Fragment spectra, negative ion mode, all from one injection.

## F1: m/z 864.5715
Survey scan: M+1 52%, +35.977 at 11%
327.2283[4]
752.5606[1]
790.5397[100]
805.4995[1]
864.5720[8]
Likely the lipid PC 38:6 (C46H80NO8P, [M+CH3COO]-). Confidence 0.84. Elutes at 139 s. CE 30.
Assigned peaks: 790.5397 C45H77NO8P- (loss of C3H6O2); 864.5720 C48H83NO10P- precursor

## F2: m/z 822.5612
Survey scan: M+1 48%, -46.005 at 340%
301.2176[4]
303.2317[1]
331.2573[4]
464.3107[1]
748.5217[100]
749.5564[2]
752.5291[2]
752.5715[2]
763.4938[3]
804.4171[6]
Ion formula probably C46H81NO9P-. Another ion of the same compound would help confirm this. Elutes at 136 s. CE 30.

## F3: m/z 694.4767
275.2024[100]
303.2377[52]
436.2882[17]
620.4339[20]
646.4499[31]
Ion formula probably C39H69NO7P-. A better scan would help confirm this. Elutes at 140 s. CE 30.

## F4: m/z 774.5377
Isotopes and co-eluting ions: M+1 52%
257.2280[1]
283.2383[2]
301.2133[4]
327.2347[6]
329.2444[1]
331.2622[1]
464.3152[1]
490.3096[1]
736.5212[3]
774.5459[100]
Composition C45H77NO7P-; not identified further. A better scan would help confirm this. Elutes at 136 s. CE 30.

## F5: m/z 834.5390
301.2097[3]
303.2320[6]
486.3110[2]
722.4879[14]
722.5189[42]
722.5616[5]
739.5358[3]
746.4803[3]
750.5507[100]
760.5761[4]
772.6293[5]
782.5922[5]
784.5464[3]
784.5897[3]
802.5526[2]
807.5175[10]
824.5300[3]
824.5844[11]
Composition C44H82ClNO9P-; not identified further. Another ion of the same compound would help confirm this. Elutes at 137 s. CE 30.

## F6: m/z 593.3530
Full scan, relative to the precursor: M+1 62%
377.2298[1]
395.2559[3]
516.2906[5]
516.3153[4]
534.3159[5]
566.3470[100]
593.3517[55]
Formula candidates: C30H49N4O8- 0.11. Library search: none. Elutes at 141 s. CE 30.

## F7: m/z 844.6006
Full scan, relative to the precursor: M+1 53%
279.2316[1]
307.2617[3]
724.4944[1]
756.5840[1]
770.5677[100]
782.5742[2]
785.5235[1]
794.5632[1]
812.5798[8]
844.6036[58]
Likely the lipid PC 36:2 (C44H84NO8P, [M+CH3COO]-). Confidence 0.88. Elutes at 141 s. CE 30.
Assigned peaks: 770.5677 C43H81NO8P- (loss of C3H6O2); 812.5798 C45H83NO9P- (loss of CH4O); 844.6036 C46H87NO10P- precursor

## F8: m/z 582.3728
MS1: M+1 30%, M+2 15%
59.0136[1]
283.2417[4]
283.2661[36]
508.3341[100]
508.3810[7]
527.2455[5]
Ion formula probably C28H57NO9P-. A better scan would help confirm this. Some main peaks are unassigned, so the spectrum may be mixed. Elutes at 140 s. CE 30.

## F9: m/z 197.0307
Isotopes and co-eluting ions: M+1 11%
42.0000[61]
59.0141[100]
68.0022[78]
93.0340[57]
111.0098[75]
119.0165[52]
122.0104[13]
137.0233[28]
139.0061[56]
Ion formula probably C6H5N4O4-. A better scan would help confirm this. Elutes at 141 s. CE 30.

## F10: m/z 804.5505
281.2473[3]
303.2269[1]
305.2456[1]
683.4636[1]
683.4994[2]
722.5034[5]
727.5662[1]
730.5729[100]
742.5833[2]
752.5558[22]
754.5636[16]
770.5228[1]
Ion formula probably C46H79NO8P-. Elutes at 139 s. CE 30.

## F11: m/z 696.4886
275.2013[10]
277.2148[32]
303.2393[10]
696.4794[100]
Ion formula probably C39H69NO7P-. What was isolated is the M+2 isotope of that ion. Elutes at 140 s. CE 30.

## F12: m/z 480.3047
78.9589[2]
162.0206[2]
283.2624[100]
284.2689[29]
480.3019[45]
Likely the lipid LPE 18:0 (C23H48NO7P, [M-H]-). Confidence 0.72. Elutes at 142 s. CE 30.
Assigned peaks: 283.2624 C18H35O2-

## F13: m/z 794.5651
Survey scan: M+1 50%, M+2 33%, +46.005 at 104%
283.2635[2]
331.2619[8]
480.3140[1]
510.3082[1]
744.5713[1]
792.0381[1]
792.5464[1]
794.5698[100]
A weak lead: PE 40:4, C45H82NO8P, [M-H]-. Confidence 0.50. Elutes at 140 s. CE 30.
Assigned peaks: 283.2635 C18H35O2-; 331.2619 C22H35O2-; 794.5698 C45H81NO8P- precursor

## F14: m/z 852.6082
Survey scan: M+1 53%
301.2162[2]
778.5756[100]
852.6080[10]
Likely the lipid PC O-38:5 (C46H84NO7P, [M+CH3COO]-). Confidence 0.78. Elutes at 137 s. CE 30.
Assigned peaks: 778.5756 C45H81NO7P- (loss of C3H6O2); 852.6080 C48H87NO9P- precursor

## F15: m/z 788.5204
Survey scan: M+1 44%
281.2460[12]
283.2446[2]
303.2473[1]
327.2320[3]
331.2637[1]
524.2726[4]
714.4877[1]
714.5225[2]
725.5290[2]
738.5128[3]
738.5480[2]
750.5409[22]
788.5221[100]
Ion formula probably C45H75NO8P-. A better scan would help confirm this. Elutes at 139 s. CE 30.

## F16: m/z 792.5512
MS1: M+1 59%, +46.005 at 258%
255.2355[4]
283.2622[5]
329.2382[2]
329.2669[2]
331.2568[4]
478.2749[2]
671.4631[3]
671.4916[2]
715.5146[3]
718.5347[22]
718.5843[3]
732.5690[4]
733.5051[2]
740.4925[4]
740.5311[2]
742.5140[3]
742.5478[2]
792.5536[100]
Ion formula probably C45H79NO8P-. Elutes at 140 s. CE 30.

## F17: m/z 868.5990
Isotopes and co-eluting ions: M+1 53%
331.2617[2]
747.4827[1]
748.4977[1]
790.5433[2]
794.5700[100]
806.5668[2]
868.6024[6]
Ion formula probably C48H87NO10P-. Class: Glycerophospholipids. Confidence 0.82. Elutes at 139 s. CE 30.
Assigned peaks: 794.5700 C45H81NO8P- (loss of C3H6O2); 868.6024 C48H87NO10P- precursor

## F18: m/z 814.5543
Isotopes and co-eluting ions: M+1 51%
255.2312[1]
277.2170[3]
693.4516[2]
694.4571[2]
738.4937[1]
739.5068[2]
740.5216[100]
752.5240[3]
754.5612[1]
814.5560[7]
C44H81NO10P-; most likely C42H78NO8P as [M+CH3COO]-. No structure assigned. Class: Glycerophospholipids. Confidence 0.76. Elutes at 142 s. CE 30.
Assigned peaks: 740.5216 C41H75NO8P- (loss of C3H6O2); 814.5560 C44H81NO10P- precursor

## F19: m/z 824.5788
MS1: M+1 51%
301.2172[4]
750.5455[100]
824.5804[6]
A weak lead: PC O-36:5, C44H80NO7P, [M+CH3COO]-. Confidence 0.57. Elutes at 139 s. CE 30.
Assigned peaks: 301.2172 C20H29O2-; 750.5455 C43H77NO7P- (loss of C3H6O2); 824.5804 C46H83NO9P- precursor

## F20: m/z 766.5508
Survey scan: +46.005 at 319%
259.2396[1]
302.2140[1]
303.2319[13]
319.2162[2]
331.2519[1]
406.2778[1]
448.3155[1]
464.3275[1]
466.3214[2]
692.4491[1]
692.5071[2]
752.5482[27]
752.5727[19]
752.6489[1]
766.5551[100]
Ion formula probably C40H79NO10P-. What was isolated is the M+2 isotope of that ion. Elutes at 138 s. CE 30.

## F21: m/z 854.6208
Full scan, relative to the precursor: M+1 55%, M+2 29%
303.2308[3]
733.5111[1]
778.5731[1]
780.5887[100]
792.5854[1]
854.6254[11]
C48H89NO9P-; most likely C46H86NO7P as [M+CH3COO]-. No structure assigned. Confidence 0.84. Elutes at 136 s. CE 30.
Assigned peaks: 780.5887 C45H83NO7P- (loss of C3H6O2); 854.6254 C48H89NO9P- precursor

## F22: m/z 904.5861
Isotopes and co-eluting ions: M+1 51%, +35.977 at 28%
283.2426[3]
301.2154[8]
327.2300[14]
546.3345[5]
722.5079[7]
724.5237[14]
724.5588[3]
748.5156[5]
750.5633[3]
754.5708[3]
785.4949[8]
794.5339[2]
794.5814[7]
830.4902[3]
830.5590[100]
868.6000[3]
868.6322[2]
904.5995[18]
Ion formula probably C48H88ClNO10P-. Another ion of the same compound would help confirm this. Confidence 0.57. Elutes at 136 s. CE 30.
Assigned peaks: 301.2154 C20H29O2-; 327.2300 C15H36O5P-; 546.3345 C25H54ClNO7P-

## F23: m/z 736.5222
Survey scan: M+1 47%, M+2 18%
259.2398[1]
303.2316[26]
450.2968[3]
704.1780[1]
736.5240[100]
Ion formula probably C42H75NO7P-. Elutes at 136 s. CE 30.
Assigned peaks: 303.2316 C20H31O2-; 450.2968 C22H45NO6P-; 736.5240 C42H75NO7P- precursor

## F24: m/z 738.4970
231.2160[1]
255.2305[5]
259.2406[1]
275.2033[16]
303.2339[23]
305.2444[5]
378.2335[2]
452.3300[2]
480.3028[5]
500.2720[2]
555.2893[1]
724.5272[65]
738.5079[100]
Ion formula probably C41H71NO8P-. What was isolated is the M+2 isotope of that ion. Elutes at 140 s. CE 30.

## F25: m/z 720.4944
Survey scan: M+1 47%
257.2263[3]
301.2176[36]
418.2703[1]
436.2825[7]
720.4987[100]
A weak lead: PE O-36:6, C41H72NO7P, [M-H]-. Confidence 0.52. Elutes at 138 s. CE 30.
Assigned peaks: 257.2263 C19H29-; 301.2176 C20H29O2-; 436.2825 C21H43NO6P-; 720.4987 C41H71NO7P- precursor

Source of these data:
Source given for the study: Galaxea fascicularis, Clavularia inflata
Mass spectrometer: ABI Sciex 6600 TripleTOF
Study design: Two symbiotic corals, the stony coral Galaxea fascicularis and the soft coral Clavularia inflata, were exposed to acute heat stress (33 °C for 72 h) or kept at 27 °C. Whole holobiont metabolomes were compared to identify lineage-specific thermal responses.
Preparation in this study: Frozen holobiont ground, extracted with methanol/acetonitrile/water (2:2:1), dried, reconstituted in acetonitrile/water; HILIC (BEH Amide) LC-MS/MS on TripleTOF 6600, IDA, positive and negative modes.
Treatment: heat stress (33 °C)
Method: HILIC, negative mode
Material: whole coral holobiont
Time: 72 h
Study: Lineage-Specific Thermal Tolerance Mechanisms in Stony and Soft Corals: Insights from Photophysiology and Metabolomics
